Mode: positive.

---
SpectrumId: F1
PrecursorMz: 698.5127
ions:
- [698.5110, 999, "C39H73NO7P+ (precursor)"]
- [557.4930, 144, "C37H65O3+ (C2H8NO4P lost)"]
- [388.2636, 45, "C20H39NO4P+"]
- [364.2558, 60]
- [363.2893, 77, "C23H39O3+"]
- [362.2472, 78]
- [337.2745, 156, "C21H37O3+"]
- [335.2613, 118, "C24H33N+•"]
- [313.2715, 37, "C19H37O3+"]
- [311.2564, 70, "C19H35O3+"]
ID: Ion C39H73NO7P+, likely [M+H]+ of C39H72NO7P; structure open. Class: Glycerophospholipids. A better scan would help confirm this. Confidence 0.79. Eluted at 6.2 min.

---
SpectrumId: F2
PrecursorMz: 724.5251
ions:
- [724.5264, 553, "C41H75NO7P+ (precursor)"]
- [706.5176, 155, "C41H73NO6P+ (H2O lost)"]
- [583.5078, 671, "C39H67O3+ (C2H8NO4P lost)"]
- [484.2826, 243, "C25H43NO6P+"]
- [364.2602, 999, "C18H39NO4P+"]
- [361.2730, 999, "C23H37O3+"]
- [279.2689, 134, "C19H35O+"]
- [269.2269, 116, "C20H29+"]
- [266.2846, 123, "C18H36N+"]
- [203.1796, 126, "C15H23+"]
ID: Tentatively the lipid PE O-36:5 (C41H74NO7P, [M+H]+). Confidence 0.58. Eluted at 6.6 min.

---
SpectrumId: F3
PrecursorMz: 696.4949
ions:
- [696.4958, 999, "C39H71NO7P+ (precursor)"]
- [679.4565, 18]
- [678.4850, 20, "C39H69NO6P+ (H2O lost)"]
- [555.4762, 125, "C37H63O3+ (C2H8NO4P lost)"]
- [484.2811, 29, "C25H43NO6P+"]
- [361.2743, 341, "C23H37O3+"]
- [336.2298, 178]
- [251.2381, 12]
- [238.2529, 16, "C16H32N+"]
- [203.1779, 17, "C15H23+"]
ID: Tentatively the lipid PE O-34:5 (C39H70NO7P, [M+H]+). Confidence 0.54. Eluted at 6.0 min.

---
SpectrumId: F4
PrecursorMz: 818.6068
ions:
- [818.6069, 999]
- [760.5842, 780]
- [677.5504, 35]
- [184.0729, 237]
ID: Best ion formula, uncertain: C48H85NO7P+. A better scan would help confirm this. Eluted at 6.5 min.

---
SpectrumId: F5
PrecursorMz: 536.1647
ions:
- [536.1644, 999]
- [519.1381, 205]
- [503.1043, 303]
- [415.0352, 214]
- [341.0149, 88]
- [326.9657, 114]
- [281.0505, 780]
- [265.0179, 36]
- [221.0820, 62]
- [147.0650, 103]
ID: Reads as siloxane background ion. Confidence 0.95. Eluted at 6.9 min.

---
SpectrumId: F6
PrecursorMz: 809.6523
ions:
- [809.6498, 999, "C47H90N2O6P+ (precursor)"]
- [807.0677, 13]
- [791.6417, 31, "C47H88N2O5P+ (H2O lost)"]
- [750.5113, 11]
- [184.0732, 393, "C5H15NO4P+"]
- [125.0000, 13]
ID: Likely the lipid SM 42:4;O2 (C47H89N2O6P, [M+H]+). A better scan would help confirm this. Confidence 0.89. Eluted at 6.8 min.

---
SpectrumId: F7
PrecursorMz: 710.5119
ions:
- [710.5111, 999, "C40H73NO7P+ (precursor)"]
- [692.5010, 30, "C40H71NO6P+ (H2O lost)"]
- [569.4922, 204, "C38H65O3+ (C2H8NO4P lost)"]
- [484.2826, 57, "C25H43NO6P+"]
- [361.2737, 604, "C23H37O3+"]
- [350.2454, 365]
- [269.2254, 26, "C20H29+"]
- [265.2502, 28]
- [252.2688, 30, "C17H34N+"]
- [203.1793, 28, "C15H23+"]
ID: Best ion formula, uncertain: C40H73NO7P+. Eluted at 6.3 min.

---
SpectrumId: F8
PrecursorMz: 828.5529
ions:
- [828.5492, 999, "C46H80NNaO8P+ (precursor)"]
- [783.5618, 7]
- [770.5790, 19]
- [769.4800, 140, "C43H71NaO8P+ (C3H9N lost)"]
- [645.4866, 121]
- [643.5594, 22]
- [629.5412, 31]
- [628.5388, 13]
- [623.5024, 12]
- [184.0720, 33]
ID: Ion C46H80NNaO8P+, likely [M+Na]+ of C46H80NO8P; structure open. Class: Glycerophospholipids. Confidence 0.89. Eluted at 6.1 min.

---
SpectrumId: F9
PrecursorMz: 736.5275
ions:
- [734.2205, 65]
- [595.5054, 90]
- [387.2896, 126, "C25H39O3+"]
- [376.2606, 75]
- [361.2738, 112, "C23H37O3+"]
- [350.2452, 44]
- [186.0775, 278]
- [185.0758, 544]
- [184.0726, 999, "C5H15NO4P+"]
- [124.9997, 52, "C2H6O4P+"]
ID: Best ion formula, uncertain: C42H75NO7P+. Class: Glycerophospholipids. Confidence 0.82. Eluted at 6.4 min.

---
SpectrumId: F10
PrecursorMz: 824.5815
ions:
- [806.6201, 40]
- [766.5709, 801, "C44H81NO7P+ (C2H2O2 lost)"]
- [737.5793, 47]
- [735.5712, 28]
- [683.5656, 178]
- [639.5673, 999, "C43H75O3+ (C3H8NO6P lost)"]
- [625.5182, 77]
- [526.3125, 21]
- [185.0757, 30]
- [184.0730, 277, "C5H15NO4P+"]
ID: Best ion formula, uncertain: C46H83NO9P+. Confidence 0.74. Eluted at 6.4 min.

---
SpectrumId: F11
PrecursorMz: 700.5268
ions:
- [700.5253, 999, "C39H75NO7P+ (precursor)"]
- [682.5139, 35, "C39H73NO6P+ (H2O lost)"]
- [559.5078, 269, "C37H67O3+ (C2H8NO4P lost)"]
- [460.2790, 62, "C23H43NO6P+"]
- [364.2606, 410]
- [337.2734, 787, "C21H37O3+"]
- [313.2727, 63, "C19H37O3+"]
- [311.2555, 36, "C19H35O3+"]
- [279.2667, 34, "C19H35O+"]
- [266.2832, 34, "C18H36N+"]
ID: Tentatively the lipid PE O-34:3 (C39H74NO7P, [M+H]+). Confidence 0.58. Eluted at 6.7 min.

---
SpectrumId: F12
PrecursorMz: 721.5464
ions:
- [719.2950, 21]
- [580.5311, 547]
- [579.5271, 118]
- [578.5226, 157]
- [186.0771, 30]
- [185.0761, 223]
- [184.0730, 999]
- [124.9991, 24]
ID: Candidate ion formulas, none certain: C38H78N2O8P+ 0.14. Eluted at 6.8 min.

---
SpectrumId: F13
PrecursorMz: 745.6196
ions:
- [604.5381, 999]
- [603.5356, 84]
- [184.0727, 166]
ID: Ion formula C42H86N2O6P+; adduct and structure open. Eluted at 6.8 min.

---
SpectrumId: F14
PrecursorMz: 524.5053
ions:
- [524.5023, 175, "C33H66NO3+ (precursor)"]
- [506.4906, 999, "C33H64NO2+ (H2O lost)"]
- [488.4853, 86, "C33H62NO+ (2 H2O lost)"]
- [476.4814, 32]
- [268.2623, 74, "C17H34NO+"]
- [264.2672, 83, "C18H34N+"]
- [250.2520, 559, "C17H32N+"]
- [238.2517, 52, "C16H32N+"]
- [236.2371, 81, "C16H30N+"]
ID: Tentatively the lipid Cer 33:1;O2 (C33H65NO3, [M+H]+). Confidence 0.52. Eluted at 6.5 min.

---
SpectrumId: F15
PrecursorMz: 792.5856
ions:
- [784.5863, 22]
- [651.5250, 999]
- [650.5222, 139]
- [649.5208, 84]
- [184.0737, 219, "C5H15NO4P+"]
ID: Tentatively the lipid PC O-38:6 (C46H82NO7P, [M+H]+). A better scan would help confirm this. Confidence 0.57. Eluted at 6.3 min.

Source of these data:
Species: Mus musculus
Treatment: BSA (control)
Material: macrophages
Genotype: wild type
Method: QTOF positive mode
Dataset: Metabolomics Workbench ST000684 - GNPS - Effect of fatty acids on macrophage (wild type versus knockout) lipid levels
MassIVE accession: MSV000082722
